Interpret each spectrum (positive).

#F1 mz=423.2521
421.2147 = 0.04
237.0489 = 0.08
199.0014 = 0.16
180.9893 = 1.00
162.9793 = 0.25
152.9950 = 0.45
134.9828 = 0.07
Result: Tentatively dibutyl 2-dibutoxyphosphorylbutanedioate, CCCCOC(=O)CC(C(=O)OCCCC)P(=O)(OCCCC)OCCCC (C20H39O7P, [M+H]+). A better scan would help confirm this. (p = 0.58). Retention time: 649 s.
Candidates for C20H39O7P [M+H]+, with the chance of each: dibutyl 2-dibutoxyphosphorylbutanedioate, CCCCOC(=O)CC(C(=O)OCCCC)P(=O)(OCCCC)OCCCC, p=58%; none of these, p=42%

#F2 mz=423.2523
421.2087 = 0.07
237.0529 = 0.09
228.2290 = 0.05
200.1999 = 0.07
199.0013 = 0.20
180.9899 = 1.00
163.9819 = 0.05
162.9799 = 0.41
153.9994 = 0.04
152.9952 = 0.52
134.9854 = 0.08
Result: Tentatively dibutyl 2-dibutoxyphosphorylbutanedioate, CCCCOC(=O)CC(C(=O)OCCCC)P(=O)(OCCCC)OCCCC (C20H39O7P, [M+H]+). A better scan would help confirm this. (p = 0.58). Retention time: 651 s.
Candidates for C20H39O7P [M+H]+, with the chance of each: dibutyl 2-dibutoxyphosphorylbutanedioate, CCCCOC(=O)CC(C(=O)OCCCC)P(=O)(OCCCC)OCCCC, p=58%; none of these, p=42%

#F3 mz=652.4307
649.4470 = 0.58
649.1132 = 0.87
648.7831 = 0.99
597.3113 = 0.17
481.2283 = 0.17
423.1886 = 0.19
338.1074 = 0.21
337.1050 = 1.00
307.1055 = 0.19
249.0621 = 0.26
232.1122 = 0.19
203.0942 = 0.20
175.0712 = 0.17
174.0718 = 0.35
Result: No annotation. Retention time: 657 s.

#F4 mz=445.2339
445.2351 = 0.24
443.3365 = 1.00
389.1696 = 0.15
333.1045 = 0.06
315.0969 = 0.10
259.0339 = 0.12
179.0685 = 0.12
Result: Losses from the precursor: C4H8 to 389.1696. Fragments: 389.1696 C16H31NaO7P+, 259.0339 C8H13NaO6P+. Best ion formula, uncertain: C20H39NaO7P+. Some main peaks are unassigned, so the spectrum may be mixed. Retention time: 665 s.

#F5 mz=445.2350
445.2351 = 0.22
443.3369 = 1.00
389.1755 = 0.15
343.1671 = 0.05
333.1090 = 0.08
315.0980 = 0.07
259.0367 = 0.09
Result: Best ion formula, uncertain: C20H39NaO7P+. Some main peaks are unassigned, so the spectrum may be mixed. Retention time: 674 s.

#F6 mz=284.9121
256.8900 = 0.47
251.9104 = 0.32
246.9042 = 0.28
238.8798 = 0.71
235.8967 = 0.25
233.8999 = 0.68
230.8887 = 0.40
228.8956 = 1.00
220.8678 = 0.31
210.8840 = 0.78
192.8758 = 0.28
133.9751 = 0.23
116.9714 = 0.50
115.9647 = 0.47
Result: Reads as inorganic or metal-containing ion. (p = 0.80). Retention time: 675 s.

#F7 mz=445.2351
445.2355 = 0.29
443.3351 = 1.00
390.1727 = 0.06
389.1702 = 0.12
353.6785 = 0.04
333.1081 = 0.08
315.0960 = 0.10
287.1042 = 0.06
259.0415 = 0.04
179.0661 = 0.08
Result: Losses from the precursor: C4H8 to 389.1702. Fragments: 389.1702 C16H31NaO7P+, 315.0960 C12H21NaO6P+. Best ion formula, uncertain: C20H39NaO7P+. Some main peaks are unassigned, so the spectrum may be mixed. Retention time: 677 s.

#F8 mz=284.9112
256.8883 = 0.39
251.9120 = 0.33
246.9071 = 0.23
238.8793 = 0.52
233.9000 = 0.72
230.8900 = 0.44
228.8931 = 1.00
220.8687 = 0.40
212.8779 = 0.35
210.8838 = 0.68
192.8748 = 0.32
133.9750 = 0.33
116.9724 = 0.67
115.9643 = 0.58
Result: Reads as inorganic or metal-containing ion. (p = 0.80). Retention time: 679 s.

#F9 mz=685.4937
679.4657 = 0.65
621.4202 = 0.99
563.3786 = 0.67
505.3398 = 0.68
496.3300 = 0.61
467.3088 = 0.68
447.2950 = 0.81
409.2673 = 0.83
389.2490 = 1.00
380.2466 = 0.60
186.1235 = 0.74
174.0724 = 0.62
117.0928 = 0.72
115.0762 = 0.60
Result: Low-mass fragments fit 117.0928 C6H13O2+. Retention time: 684 s.

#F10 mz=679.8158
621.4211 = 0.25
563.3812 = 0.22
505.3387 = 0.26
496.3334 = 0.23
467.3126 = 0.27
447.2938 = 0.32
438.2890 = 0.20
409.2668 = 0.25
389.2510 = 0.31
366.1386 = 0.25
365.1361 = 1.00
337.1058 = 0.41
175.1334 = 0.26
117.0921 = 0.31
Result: Unknown. Retention time: 691 s.

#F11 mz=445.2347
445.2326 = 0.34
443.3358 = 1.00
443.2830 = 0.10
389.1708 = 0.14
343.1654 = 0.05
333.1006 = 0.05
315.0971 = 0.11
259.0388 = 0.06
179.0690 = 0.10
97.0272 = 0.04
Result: Losses from the precursor: C4H8 to 389.1708. Best ion formula, uncertain: C20H39NaO7P+. Some main peaks are unassigned, so the spectrum may be mixed. Retention time: 694 s.

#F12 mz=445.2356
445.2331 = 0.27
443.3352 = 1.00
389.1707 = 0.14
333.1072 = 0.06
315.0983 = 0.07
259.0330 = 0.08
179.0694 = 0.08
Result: Losses from the precursor: C4H8 to 389.1707. Fragments: 389.1707 C16H31NaO7P+, 315.0983 C12H21NaO6P+, 259.0330 C8H13NaO6P+. Best ion formula, uncertain: C20H39NaO7P+. Some main peaks are unassigned, so the spectrum may be mixed. Retention time: 696 s.

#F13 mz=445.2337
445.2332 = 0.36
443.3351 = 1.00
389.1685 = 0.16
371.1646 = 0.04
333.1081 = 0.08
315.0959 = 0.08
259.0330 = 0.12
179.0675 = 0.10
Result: Losses from the precursor: C4H8 to 389.1685. Fragments: 389.1685 C16H31NaO7P+, 333.1081 C12H23NaO7P+, 315.0959 C12H21NaO6P+, 259.0330 C8H13NaO6P+, 179.0675 C8H12NaO3+. Best ion formula, uncertain: C20H39NaO7P+. Some main peaks are unassigned, so the spectrum may be mixed. Retention time: 709 s.

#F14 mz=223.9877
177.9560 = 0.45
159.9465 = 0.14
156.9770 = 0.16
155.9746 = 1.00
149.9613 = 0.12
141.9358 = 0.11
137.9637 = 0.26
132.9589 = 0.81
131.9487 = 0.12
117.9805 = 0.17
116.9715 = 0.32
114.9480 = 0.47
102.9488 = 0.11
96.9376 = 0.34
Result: Reads as inorganic or metal-containing ion. (p = 0.80). Retention time: 729 s.

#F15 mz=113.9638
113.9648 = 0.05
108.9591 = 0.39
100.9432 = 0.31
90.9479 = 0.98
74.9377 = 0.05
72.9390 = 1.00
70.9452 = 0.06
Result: Reads as inorganic or metal-containing ion. (p = 0.80). Retention time: 740 s.

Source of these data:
Organism or sample type: Homo sapiens
Mass spectrometer: maXis
Preparation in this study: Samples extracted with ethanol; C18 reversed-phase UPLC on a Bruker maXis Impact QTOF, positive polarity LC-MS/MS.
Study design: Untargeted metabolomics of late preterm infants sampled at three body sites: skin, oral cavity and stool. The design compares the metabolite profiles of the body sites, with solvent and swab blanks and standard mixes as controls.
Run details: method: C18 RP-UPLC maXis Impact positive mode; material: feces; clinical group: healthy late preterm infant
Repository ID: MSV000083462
